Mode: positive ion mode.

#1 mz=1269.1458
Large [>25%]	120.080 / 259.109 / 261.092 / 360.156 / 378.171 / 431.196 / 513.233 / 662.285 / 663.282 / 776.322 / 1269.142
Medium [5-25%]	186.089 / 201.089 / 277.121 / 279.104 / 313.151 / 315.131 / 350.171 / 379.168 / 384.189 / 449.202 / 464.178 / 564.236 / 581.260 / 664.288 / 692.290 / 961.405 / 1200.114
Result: Fragments with one fitting formula: 120.080 C8H10N+. Often a marker: 120.080 (phenylalanine immonium); isomers are possible. Formula: undetermined. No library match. RT = 323 s

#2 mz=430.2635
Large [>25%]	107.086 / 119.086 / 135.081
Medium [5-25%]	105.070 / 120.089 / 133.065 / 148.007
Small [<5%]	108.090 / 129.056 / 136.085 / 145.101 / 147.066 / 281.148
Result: Fragments with one fitting formula: 119.086 C9H11+, 107.086 C8H11+, 105.070 C8H9+. Formula: undetermined. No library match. RT = 376 s

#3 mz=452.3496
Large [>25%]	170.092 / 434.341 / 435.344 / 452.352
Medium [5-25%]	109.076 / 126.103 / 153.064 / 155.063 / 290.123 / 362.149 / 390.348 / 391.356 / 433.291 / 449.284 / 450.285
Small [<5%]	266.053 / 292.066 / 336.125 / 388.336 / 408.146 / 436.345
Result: Fragments with one fitting formula: 170.092 C7H12N3O2+, 109.076 C6H9N2+. Formula: undetermined. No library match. RT = 364 s

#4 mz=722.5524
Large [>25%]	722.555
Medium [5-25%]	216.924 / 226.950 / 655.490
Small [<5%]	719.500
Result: The ion is C40H77NNaO8+. Another ion of the same compound would help confirm this. RT = 625 s

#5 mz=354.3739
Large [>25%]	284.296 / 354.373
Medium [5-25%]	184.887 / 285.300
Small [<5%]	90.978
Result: Likely amylamine-C18:0, CCCCCCCCCCCCCCCCCC(=O)NCCCCC or a close isomer (C23H47NO, [M+H]+). Estimated probability 0.77. RT = 602 s.
Possible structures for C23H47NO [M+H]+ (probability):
  amylamine-C18:0, CCCCCCCCCCCCCCCCCC(=O)NCCCCC: 23%
  N-pentan-3-yloctadecanamide, CCCCCCCCCCCCCCCCCC(=O)NC(CC)CC: 9%
  N-(3-methylbutyl)octadecanamide, CCCCCCCCCCCCCCCCCC(=O)NCCC(C)C: 4%
  not listed: 64%
Fragment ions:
  284.296 = C18H38NO+ (loss of C5H10)
  354.373 = C23H48NO+ (precursor)

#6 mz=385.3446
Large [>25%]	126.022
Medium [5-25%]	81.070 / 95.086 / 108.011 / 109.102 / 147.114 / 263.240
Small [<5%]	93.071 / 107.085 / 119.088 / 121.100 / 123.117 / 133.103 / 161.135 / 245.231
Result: The ion is C22H45N2O3+. This scan alone may not settle the call. RT = 415 s

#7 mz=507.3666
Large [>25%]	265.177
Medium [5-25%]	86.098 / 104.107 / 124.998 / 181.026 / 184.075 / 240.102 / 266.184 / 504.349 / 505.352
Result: Ion formula probably C26H53NO6P+. The selected precursor is its M+1 isotope peak. RT = 420 s

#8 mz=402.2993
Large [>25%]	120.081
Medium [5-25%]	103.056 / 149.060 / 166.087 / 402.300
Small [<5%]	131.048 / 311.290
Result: Tentatively the lipid FA 16:1 amide of phenylalanine (C25H39NO3, [M+H]+). Estimated probability 0.68. RT = 501 s.
Fragment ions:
  120.081 = C8H10N+
  149.060 = C9H9O2+
  166.087 = C9H12NO2+
  402.300 = C25H40NO3+ (precursor)

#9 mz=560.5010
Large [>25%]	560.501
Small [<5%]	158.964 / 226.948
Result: The ion is C34H67NNaO3+. Another ion of the same compound would help confirm this. RT = 678 s

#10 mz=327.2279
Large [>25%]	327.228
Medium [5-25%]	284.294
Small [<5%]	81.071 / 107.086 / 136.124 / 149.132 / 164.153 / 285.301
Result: Fragments with one fitting formula: 149.132 C11H17+, 107.086 C8H11+, 81.071 C6H9+. Formula: undetermined. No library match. RT = 540 s

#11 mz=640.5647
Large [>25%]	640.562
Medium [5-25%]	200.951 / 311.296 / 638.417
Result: The ion is C40H75NNaO3+. Another ion of the same compound would help confirm this. RT = 728 s

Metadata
Source given for the study: food metagenome
MS platform: maXis
Preparation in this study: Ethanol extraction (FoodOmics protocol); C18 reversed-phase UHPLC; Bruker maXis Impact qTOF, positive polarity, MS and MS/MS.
Extract: ethanol
Method: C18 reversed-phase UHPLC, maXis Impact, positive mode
Material: turkey
Data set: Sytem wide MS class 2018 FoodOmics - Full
